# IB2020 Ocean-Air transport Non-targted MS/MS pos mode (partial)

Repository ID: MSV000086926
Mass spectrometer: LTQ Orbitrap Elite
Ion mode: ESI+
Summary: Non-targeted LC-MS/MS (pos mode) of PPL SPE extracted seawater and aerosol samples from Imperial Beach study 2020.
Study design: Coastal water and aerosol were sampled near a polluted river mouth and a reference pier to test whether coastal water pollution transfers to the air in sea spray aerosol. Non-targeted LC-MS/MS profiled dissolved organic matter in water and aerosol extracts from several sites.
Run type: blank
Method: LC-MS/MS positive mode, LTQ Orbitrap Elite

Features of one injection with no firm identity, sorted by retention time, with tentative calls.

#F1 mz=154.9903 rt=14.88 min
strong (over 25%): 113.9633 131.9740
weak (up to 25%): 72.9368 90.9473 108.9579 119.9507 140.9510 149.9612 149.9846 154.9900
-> Reads as inorganic or metal-containing ion. Confidence 0.80.

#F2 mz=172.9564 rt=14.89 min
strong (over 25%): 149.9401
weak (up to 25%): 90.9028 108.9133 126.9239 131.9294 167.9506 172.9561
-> Reads as inorganic or metal-containing ion. Confidence 0.80.

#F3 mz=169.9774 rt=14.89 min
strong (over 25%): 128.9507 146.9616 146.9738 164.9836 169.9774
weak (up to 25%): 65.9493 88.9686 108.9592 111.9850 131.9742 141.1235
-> Reads as inorganic or metal-containing ion. Confidence 0.80.

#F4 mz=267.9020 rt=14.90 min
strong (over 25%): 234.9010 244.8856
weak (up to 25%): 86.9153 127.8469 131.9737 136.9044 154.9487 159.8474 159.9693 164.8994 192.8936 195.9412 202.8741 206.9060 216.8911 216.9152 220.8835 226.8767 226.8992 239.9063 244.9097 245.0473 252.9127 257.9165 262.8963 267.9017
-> Reads as inorganic or metal-containing ion. Confidence 0.80.

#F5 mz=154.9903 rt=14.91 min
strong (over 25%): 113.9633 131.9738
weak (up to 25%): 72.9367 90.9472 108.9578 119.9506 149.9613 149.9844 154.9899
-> Reads as inorganic or metal-containing ion. Confidence 0.80.

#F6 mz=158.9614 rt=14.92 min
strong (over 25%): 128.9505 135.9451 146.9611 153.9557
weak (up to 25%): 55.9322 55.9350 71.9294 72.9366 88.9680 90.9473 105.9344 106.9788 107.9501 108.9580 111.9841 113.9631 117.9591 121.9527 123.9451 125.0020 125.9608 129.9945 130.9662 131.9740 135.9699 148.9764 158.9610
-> Reads as inorganic or metal-containing ion. Confidence 0.80.

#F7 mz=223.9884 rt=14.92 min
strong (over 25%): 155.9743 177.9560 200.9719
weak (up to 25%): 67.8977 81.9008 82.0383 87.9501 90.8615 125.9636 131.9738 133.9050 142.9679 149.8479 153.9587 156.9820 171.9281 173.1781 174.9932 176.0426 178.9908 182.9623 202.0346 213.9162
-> Reads as inorganic or metal-containing ion. Confidence 0.80.

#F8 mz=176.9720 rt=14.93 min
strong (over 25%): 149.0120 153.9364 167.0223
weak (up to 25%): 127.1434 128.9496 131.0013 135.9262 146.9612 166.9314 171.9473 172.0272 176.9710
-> Reads as metal adduct ion. Confidence 0.77.

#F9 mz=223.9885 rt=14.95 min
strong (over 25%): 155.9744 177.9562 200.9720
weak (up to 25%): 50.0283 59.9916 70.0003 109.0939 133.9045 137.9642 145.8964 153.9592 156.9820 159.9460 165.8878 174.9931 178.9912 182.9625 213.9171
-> Reads as inorganic or metal-containing ion. Confidence 0.80.

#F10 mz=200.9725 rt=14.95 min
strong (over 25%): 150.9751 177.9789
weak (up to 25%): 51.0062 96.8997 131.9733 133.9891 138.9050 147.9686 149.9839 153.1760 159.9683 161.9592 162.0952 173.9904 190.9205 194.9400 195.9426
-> Reads as inorganic or metal-containing ion. Confidence 0.80.

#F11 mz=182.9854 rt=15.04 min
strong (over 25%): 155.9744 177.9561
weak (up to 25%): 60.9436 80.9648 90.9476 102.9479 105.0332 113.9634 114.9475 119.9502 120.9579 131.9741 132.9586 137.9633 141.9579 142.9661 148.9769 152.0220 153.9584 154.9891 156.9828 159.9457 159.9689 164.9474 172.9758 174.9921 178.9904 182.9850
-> Reads as inorganic or metal-containing ion. Confidence 0.80.

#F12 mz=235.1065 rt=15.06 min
strong (over 25%): 151.0389 [C8H7O3+ loss of C4H8N2] 235.1060 [C12H15N2O3+ precursor]
weak (up to 25%): 60.9189 68.9376 70.8920 111.0535 189.7827 226.8928 229.1835
-> Ion C12H15N2O3+, likely [M+H]+ of C12H14N2O3; structure open. This scan alone may not settle the call. Confidence 0.79.

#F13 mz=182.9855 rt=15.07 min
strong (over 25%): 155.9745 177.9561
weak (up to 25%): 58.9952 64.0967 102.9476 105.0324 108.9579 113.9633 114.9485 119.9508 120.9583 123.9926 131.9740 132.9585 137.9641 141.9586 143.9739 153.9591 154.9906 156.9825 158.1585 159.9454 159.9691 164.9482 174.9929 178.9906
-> Reads as inorganic or metal-containing ion. Confidence 0.80.

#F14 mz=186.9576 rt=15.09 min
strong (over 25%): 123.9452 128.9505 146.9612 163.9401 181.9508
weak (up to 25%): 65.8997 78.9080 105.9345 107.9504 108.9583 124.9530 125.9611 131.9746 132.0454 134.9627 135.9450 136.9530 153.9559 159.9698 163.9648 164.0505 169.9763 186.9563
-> Reads as inorganic or metal-containing ion. Confidence 0.80.

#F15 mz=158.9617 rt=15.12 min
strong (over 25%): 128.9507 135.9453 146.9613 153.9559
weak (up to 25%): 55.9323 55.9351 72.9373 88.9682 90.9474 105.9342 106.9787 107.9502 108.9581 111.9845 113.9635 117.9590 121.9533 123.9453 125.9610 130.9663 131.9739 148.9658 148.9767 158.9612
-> Reads as inorganic or metal-containing ion. Confidence 0.80.
